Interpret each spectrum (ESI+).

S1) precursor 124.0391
strong (>30%): 124.039 [C6H6NO2+ precursor] 96.044 [C5H6NO+ (CO lost)] 80.050 [C5H6N+ (CO2 lost)] 78.034 [C5H4N+ (CH2O2 lost)]
medium (5-30%): 111.031 [C5H5NO2+•] 97.048
weak (<5%): 79.039
Annotation: [M+H]+ of C6H5NO2, probably nicotinic acid, O=C(O)c1cccnc1. Class: Pyridines and derivatives. RT = 20 s.
Possible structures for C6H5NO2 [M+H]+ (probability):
- 87% nicotinic acid, O=C(O)c1cccnc1
- 13% other

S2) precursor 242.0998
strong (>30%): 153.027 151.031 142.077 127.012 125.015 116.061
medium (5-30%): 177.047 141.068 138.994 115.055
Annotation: The ion is C9H17NNaO5+. This ion alone may not settle the call. Much of the strong signal is not assigned to this ion. RT = 37 s

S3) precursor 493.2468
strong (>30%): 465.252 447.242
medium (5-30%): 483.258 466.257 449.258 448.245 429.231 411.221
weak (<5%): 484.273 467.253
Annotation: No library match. Formula: undetermined. Losses from the precursor: CO to 465.252, CH2O2 to 447.242, CH2O2 + H2O to 429.231. RT = 290 s

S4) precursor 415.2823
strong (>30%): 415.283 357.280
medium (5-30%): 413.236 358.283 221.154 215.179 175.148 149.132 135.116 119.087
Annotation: The ion is C24H40NaO4+. RT = 359 s

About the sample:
Sample origin: Mus musculus
MS platform: maXis
Study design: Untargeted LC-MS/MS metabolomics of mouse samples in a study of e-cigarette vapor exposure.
Preparation in this study: Standard methanol extraction; Bruker maXis Impact, C18 reversed-phase UHPLC, positive-mode LC-MS/MS, 12 min gradient, 5 uL injection.
Run details: method: C18 reversed-phase UHPLC, positive mode, maXis Impact; extract: methanol
Project: SEED - - E-cig
Keywords: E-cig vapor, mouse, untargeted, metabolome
